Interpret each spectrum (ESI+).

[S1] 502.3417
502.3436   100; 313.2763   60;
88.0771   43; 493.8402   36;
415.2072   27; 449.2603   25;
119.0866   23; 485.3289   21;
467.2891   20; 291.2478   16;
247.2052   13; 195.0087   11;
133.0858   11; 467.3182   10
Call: Small ions: 119.0866 C9H11+. Observed at 1.1 min.

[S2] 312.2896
312.2901   100 = precursor; 253.2160   73 = C16H29O2+ (loss of C3H9N);
118.0873   39 = C5H12NO2+ (loss of C14H26); 295.2273   25;
295.1959   16; 183.1014   16;
277.2130   9; 121.0662   6;
165.0923   6; 57.0747   4;
81.0734   4; 175.1183   4;
171.1388   4 = C10H19O2+ (loss of C9H19N); 83.0842   4
Call: C19H38NO2+; most likely C19H38NO2 as [M]+. No structure assigned. Observed at 1.3 min.

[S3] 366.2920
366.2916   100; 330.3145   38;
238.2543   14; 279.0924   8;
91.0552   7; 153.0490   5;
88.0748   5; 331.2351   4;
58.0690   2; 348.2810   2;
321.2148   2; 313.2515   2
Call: Small ions: 91.0552 C7H7+, 88.0748 C4H10NO+. Possible markers: 91.0552 (benzyl or tropylium). Observed at 1.3 min.

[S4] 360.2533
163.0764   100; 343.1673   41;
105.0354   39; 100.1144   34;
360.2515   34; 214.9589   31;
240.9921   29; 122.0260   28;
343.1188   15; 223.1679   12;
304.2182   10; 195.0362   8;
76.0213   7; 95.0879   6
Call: Ion formula probably C22H34NO3+. This scan alone may not settle the call. Some main peaks are unassigned, so the spectrum may be mixed. Observed at 1.4 min.

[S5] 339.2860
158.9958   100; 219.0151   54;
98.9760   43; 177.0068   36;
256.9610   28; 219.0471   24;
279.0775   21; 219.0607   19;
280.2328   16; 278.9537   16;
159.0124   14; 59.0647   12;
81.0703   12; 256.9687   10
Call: Small ions: 81.0703 C6H9+. Observed at 1.4 min.

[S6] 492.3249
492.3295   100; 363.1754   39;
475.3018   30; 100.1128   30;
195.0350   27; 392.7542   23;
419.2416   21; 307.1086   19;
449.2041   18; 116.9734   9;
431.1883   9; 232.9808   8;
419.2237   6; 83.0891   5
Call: Precursor loses NH3 to 475.3018. Small ions: 100.1128 C6H14N+. Observed at 1.7 min.

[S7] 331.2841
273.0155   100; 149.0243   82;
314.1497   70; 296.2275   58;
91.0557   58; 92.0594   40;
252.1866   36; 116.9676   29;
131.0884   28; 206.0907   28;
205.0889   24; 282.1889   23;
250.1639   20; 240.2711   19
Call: Unknown. Observed at 1.7 min.

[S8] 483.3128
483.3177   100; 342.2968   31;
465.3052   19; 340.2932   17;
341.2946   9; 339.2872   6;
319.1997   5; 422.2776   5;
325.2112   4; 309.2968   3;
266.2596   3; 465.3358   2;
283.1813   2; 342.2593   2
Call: Precursor loses H2O to 465.3052, C2H8NO4P to 342.2968. Observed at 1.9 min.

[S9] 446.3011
446.3036   100 = precursor; 292.3003   36 = C20H38N+ (loss of C3H7O5P);
345.2192   5 = C18H34O4P+ (loss of C5H11NO); 428.3572   4;
100.1121   4 = C6H14N+; 349.2759   2;
252.1647   2; 85.0262   2;
360.3279   2; 387.2480   1
Call: Tentatively the lipid LPE O-18:2 (C23H46NO6P, [M+H-H2O]+). This ion alone may not settle the call. Observed at 2.2 min.

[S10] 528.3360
528.3397   100 = precursor; 469.2686   61 = C23H43NaO6P+ (loss of C3H9N);
511.1881   14; 195.0357   7;
116.9673   5; 196.0359   3;
104.1088   3
Call: C26H52NNaO6P+; most likely C26H52NO6P as [M+Na]+. No structure assigned. Observed at 2.3 min.

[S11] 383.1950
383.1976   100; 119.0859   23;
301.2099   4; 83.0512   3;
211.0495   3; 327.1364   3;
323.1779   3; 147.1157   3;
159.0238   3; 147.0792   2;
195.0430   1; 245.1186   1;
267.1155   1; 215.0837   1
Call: Precursor loses C4H8 to 327.1364, C2H4O2 to 323.1779. Small ions: 119.0859 C9H11+. Observed at 2.4 min.

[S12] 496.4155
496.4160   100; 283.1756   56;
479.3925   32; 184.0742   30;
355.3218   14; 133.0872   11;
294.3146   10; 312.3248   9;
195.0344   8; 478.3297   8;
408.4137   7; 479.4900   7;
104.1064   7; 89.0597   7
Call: Precursor loses NH3 to 479.3925. Small ions: 104.1064 C5H14NO+, 89.0597 C4H9O2+. Observed at 2.9 min.

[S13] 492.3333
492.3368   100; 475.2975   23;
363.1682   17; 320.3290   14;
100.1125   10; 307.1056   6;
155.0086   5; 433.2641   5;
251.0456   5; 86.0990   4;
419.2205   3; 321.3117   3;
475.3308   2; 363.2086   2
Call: Precursor loses C3H9N to 433.2641. Small ions: 100.1125 C6H14N+. Observed at 3.0 min.

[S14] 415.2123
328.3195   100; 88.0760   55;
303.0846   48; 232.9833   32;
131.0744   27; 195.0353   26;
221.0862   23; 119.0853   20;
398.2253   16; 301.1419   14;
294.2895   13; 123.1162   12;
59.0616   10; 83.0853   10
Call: Small ions: 119.0853 C9H11+, 88.0760 C4H10NO+, 83.0853 C6H11+, 59.0616 C2H7N2+. Observed at 3.3 min.

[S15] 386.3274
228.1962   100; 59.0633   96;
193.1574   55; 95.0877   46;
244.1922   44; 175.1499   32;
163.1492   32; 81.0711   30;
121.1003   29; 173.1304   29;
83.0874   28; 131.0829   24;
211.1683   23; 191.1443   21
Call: Small ions: 163.1492 C12H19+, 81.0711 C6H9+. Observed at 3.4 min.

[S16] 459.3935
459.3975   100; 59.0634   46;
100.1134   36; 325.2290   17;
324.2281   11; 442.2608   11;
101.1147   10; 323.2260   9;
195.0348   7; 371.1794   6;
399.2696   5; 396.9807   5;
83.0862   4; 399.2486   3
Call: Small ions: 100.1134 C6H14N+, 83.0862 C6H11+. Observed at 3.6 min.

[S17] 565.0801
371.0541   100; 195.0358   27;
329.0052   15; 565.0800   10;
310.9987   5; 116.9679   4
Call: Candidate ion formulas, none certain: C16H27N2O16P2+ (90% of fragment height); C27H22N2O8PS+ (93% of fragment height). Observed at 4.0 min.

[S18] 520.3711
520.3729   100 = precursor; 348.3635   26 = C24H46N+ (loss of C3H9O6P);
502.3645   12 = C27H53NO5P+ (loss of H2O); 366.3714   12 = C24H48NO+ (loss of C3H7O5P);
227.2012   8 = C14H27O2+; 460.2595   7;
323.2238   5; 446.3359   4 = C24H49NO4P+ (loss of C3H6O2);
171.1382   3 = C10H19O2+; 503.2909   3;
503.3162   2; 349.3483   2 = C24H45O+ (loss of C3H10NO5P);
100.1128   2 = C6H14N+; 89.0610   1
Call: Probably LPC O-19:2, C27H54NO6P, as [M+H]+. Observed at 4.1 min.

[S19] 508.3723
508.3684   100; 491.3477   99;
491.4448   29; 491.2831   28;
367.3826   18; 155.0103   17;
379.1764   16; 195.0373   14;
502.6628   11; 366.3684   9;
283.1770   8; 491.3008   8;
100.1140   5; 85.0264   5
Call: Precursor loses NH3 to 491.3477. Candidate ion formulas, none certain: C26H55NO6P+ (42% of fragment height). Assuming C26H55NO6P+: peaks explained: 491.3477 C26H52O6P+, 155.0103 C3H8O5P+. Observed at 4.3 min.

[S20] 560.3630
560.3668   100 = precursor; 517.3244   66 = C25H51NaO7P+ (loss of C2H5N);
499.3104   20; 397.3760   16;
477.0296   5; 100.1180   4;
195.0013   3
Call: Tentatively the lipid LPE 22:0 (C27H56NO7P, [M+Na]+). This ion alone may not settle the call. Observed at 4.5 min.

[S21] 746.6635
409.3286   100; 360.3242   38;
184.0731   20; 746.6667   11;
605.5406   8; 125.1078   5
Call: Candidate ion formulas, none certain: C47H88NO5+ (70% of fragment height). If right, neutral C47H84O5, [M+NH4]+. Assuming C47H88NO5+: main product ions: 409.3286 C25H45O4+, 360.3242 C24H42NO+. Observed at 4.8 min.

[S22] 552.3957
552.4007   100 = precursor; 411.3830   49 = C26H51O3+ (loss of C2H8NO4P);
534.3863   10; 380.3923   7;
481.4417   3; 535.4742   3;
534.3651   3
Call: Ion formula probably C28H59NO7P+. This scan alone may not settle the call. Observed at 5.0 min.

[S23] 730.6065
730.6101   100 = precursor; 184.0741   15 = C5H15NO4P+;
339.2899   13 = C21H39O3+; 59.0619   12;
712.5347   8; 392.2926   3;
337.2687   2; 713.5175   2;
311.2511   1
Call: Ion formula probably C42H85NO6P+. Observed at 5.1 min.

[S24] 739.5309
739.5330   100 = precursor; 680.4631   31 = C36H68NNaO7P+ (loss of C3H9N);
556.4670   24; 550.4910   20;
549.4811   6; 722.5070   2 = C39H74NNaO7P+ (loss of NH3);
262.0488   2
Call: C39H77N2NaO7P+; most likely C39H77N2O7P as [M+Na]+. No structure assigned. Likely class: Sphingolipids. Observed at 5.2 min.

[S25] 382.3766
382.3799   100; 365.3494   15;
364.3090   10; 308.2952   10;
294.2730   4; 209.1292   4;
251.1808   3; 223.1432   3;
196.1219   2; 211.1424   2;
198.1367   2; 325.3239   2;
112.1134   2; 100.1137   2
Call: Ion formula probably C23H48N3O+. Observed at 5.3 min.

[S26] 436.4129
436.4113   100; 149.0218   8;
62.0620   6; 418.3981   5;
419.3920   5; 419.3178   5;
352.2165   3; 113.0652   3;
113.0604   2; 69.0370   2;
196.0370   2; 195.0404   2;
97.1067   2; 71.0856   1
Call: Small ions: 113.0604 C6H9O2+, 71.0856 C5H11+. Observed at 5.5 min.

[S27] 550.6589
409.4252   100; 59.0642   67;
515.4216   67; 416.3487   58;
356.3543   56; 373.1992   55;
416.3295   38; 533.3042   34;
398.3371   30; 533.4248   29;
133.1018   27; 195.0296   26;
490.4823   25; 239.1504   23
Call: Small ions: 133.1018 C10H13+. Observed at 5.5 min.

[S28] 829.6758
829.6732   100 = precursor; 184.0729   24 = C5H15NO4P+;
730.5342   15; 604.5330   10 = C38H70NO4+;
552.5045   5; 732.6108   5;
749.5895   4; 603.5270   3;
313.2742   3 = C19H37O3+; 535.5050   3 = C35H67O3+;
553.5187   2; 811.6636   2 = C47H92N2O6P+ (loss of H2O);
314.2774   2; 570.5034   2 = C34H69NO3P+
Call: Ion formula probably C47H94N2O7P+. Observed at 5.8 min.

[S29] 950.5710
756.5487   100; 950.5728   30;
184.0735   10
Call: Ion formula probably C49H86NNaO13P+. This ion alone may not settle the call. Observed at 5.9 min.

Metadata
Species: Mus musculus
Treatment: control diet
Genotype: wild type
Strain: BKS (C57BLKS/J)
Time: 36 weeks of age
Method: QTOF positive mode
Material: sciatic nerve
Dataset: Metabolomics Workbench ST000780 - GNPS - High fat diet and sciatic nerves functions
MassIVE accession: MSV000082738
